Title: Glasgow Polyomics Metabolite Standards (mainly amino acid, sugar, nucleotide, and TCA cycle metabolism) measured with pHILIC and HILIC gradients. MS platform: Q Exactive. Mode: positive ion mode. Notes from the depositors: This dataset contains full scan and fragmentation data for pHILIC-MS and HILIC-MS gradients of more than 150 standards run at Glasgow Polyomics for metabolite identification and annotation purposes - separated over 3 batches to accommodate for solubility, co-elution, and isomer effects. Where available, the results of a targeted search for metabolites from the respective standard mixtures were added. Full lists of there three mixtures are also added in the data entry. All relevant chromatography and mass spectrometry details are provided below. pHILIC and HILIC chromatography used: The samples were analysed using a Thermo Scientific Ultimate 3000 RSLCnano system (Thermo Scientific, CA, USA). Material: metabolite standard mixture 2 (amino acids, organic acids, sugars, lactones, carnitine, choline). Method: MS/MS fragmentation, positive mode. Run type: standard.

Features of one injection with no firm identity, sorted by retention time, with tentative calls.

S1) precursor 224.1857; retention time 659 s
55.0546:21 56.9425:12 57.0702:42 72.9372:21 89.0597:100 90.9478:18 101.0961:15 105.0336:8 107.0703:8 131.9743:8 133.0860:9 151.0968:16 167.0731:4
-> Low-mass fragments fit 151.0968 C6H15O4+, 107.0703 C4H11O3+. No formula scored well. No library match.

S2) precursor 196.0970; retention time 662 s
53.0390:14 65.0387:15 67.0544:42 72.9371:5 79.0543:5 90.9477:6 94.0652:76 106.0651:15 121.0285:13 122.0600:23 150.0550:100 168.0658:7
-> Low-mass fragments fit 168.0658 C8H10NO3+, 122.0600 C7H8NO+, 106.0651 C7H8N+, 94.0652 C6H8N+, 67.0544 C5H7+, 65.0387 C5H5+, 53.0390 C4H5+. No formula scored well. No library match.

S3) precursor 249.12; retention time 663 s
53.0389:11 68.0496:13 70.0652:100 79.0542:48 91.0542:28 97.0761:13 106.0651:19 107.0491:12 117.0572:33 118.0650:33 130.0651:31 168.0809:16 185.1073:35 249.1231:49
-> Low-mass fragments fit 107.0491 C7H7O+, 106.0651 C7H8N+, 97.0761 C5H9N2+, 91.0542 C7H7+, 79.0542 C6H7+, 70.0652 C4H8N+, 68.0496 C4H6N+, 53.0389 C4H5+. No formula scored well. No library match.
